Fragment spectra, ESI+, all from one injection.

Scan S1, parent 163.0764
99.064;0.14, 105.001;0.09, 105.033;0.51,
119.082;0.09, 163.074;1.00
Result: Ion formula C10H11O2+; adduct and structure open. A better scan would help confirm this. (p = 0.93). RT 4.4 min.
Possible structures (probability): Benzoylacetone, CC(=O)CC(=O)c1ccccc1 as [M+H]+ 0.24; Allyl benzoate, C=CCOC(=O)c1ccccc1 as [M+H]+ 0.16; 3-hydroxypropyl benzoate, O=C(OCCCO)c1ccccc1 as [M+H-H2O]+ 0.04; something else 0.56

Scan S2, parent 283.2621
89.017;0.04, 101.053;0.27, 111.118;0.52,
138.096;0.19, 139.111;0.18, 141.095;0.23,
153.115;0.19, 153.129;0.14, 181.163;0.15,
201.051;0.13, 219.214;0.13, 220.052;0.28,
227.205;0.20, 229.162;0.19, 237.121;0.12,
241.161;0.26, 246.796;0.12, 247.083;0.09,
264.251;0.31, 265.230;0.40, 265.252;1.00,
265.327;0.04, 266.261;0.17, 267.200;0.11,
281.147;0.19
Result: Fragments: 265.252 C18H33O+, 139.111 C9H15O+, 111.118 C8H15+. Likely formula C18H34O2 ([M+H]+, ion C18H35O2+). Some main peaks are unassigned, so the spectrum may be mixed. RT 4.5 min.

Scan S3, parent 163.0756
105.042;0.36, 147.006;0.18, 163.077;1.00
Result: Best ion formula, uncertain: C10H11O2+. A better scan would help confirm this. RT 4.7 min.

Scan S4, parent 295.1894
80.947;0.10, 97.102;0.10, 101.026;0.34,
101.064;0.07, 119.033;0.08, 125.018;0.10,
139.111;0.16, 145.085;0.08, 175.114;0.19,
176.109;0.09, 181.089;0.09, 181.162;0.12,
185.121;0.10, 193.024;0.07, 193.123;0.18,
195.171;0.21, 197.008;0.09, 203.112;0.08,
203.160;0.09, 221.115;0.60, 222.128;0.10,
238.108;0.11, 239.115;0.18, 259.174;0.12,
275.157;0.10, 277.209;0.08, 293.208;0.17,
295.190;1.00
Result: Best ion formula, uncertain: C17H27O4+. RT 5.1 min.

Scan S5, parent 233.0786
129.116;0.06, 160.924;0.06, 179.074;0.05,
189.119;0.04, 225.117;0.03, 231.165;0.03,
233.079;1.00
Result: Best ion formula, uncertain: C11H14NaO4+. This ion alone may not settle the call. RT 4.9 min.

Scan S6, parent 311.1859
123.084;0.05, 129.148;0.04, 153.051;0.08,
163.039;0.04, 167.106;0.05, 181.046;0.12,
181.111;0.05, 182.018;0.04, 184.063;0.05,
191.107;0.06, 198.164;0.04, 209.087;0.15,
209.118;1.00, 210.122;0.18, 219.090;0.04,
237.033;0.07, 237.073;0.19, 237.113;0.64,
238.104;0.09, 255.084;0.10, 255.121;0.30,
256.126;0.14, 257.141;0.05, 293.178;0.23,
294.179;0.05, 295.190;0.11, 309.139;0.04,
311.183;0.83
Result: Best ion formula, uncertain: C17H27O5+. A better scan would help confirm this. (p = 0.73). RT 4.8 min.

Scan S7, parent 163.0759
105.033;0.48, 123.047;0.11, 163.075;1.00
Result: Ion formula C10H11O2+; adduct and structure open. A better scan would help confirm this. (p = 0.96). RT 4.8 min.
Possible structures for C10H10O2 [M+H]+ (probability): Benzoylacetone, CC(=O)CC(=O)c1ccccc1 0.37; Allyl benzoate, C=CCOC(=O)c1ccccc1 0.16; something else 0.47

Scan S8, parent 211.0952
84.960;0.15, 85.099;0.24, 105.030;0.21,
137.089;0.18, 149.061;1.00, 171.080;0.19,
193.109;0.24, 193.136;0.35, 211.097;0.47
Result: [M+H]+ of C11H14O4; best candidate, uncertain: 2-(2-Hydroxyethoxy)ethyl benzoate, O=C(OCCOCCO)c1ccccc1. RT 4.0 min.

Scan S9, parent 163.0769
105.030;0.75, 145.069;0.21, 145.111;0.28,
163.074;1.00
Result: Ion formula C10H11O2+; adduct and structure open. A better scan would help confirm this. RT 3.8 min.

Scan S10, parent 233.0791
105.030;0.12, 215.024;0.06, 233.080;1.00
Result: [M+Na]+ of C11H14O4; best candidate, uncertain: 2-(2-Hydroxyethoxy)ethyl benzoate, O=C(OCCOCCO)c1ccccc1. Class: Benzene and substituted derivatives. This ion alone may not settle the call. (p = 0.70). RT 4.3 min.

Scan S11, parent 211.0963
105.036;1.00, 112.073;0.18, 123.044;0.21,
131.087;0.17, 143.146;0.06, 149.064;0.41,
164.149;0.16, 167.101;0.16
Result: Ion formula C11H15O4+; adduct and structure open. A better scan would help confirm this. RT 4.1 min.

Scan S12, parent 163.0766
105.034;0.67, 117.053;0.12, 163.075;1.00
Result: Best ion formula, uncertain: C10H11O2+. A better scan would help confirm this. (p = 0.87). RT 5.0 min.
Possible structures for C10H10O2 [M+H]+ (probability): Benzoylacetone, CC(=O)CC(=O)c1ccccc1 0.33; Allyl benzoate, C=CCOC(=O)c1ccccc1 0.14; something else 0.53

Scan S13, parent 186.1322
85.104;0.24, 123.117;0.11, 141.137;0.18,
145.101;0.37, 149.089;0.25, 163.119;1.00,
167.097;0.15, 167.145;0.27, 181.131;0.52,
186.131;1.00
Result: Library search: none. Formula: undetermined. RT 4.7 min.

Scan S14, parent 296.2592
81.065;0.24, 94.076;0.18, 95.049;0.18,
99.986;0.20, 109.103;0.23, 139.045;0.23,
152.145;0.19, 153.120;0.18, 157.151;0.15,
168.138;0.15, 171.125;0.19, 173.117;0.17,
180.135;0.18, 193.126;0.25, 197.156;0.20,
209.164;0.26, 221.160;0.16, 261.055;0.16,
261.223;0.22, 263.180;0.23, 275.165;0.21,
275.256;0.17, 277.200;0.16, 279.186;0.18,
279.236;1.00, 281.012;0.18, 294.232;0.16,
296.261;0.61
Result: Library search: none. Formula: undetermined. Precursor loses H2O + NH3 to 261.223. Small ions: 152.145 C10H18N+, 109.103 C8H13+. RT 4.4 min.

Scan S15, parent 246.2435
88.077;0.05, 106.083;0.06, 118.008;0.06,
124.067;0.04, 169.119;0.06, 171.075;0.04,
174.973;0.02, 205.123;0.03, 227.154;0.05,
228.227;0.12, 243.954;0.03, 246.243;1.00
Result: Best ion formula, uncertain: C14H32NO2+. RT 3.5 min.

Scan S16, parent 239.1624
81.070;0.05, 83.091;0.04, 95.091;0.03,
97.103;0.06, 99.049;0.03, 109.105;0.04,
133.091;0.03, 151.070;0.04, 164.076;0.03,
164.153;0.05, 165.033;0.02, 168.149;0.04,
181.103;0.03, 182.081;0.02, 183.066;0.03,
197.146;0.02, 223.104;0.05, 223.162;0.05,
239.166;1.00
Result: Best ion formula, uncertain: C14H23O3+. A better scan would help confirm this. RT 4.9 min.

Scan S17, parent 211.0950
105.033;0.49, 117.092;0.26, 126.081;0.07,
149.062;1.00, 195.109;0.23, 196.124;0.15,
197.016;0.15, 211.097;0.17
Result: Best ion formula, uncertain: C11H15O4+. RT 4.0 min.

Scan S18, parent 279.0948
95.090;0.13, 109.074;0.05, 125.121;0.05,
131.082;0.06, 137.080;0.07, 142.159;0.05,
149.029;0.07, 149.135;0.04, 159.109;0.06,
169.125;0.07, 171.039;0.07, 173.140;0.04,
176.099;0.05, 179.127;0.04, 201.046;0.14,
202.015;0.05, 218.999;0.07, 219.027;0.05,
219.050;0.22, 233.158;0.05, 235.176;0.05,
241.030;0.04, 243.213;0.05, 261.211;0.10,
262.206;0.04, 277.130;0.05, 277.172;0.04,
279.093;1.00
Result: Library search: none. Formula: undetermined. Precursor loses C6H6 to 201.046. RT 4.5 min.

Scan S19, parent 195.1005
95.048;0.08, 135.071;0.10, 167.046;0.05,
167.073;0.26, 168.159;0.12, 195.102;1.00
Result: Best ion formula, uncertain: C11H15O3+. A better scan would help confirm this. RT 4.6 min.

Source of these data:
Mass spectrometer: maXis
Run type: blank
Method: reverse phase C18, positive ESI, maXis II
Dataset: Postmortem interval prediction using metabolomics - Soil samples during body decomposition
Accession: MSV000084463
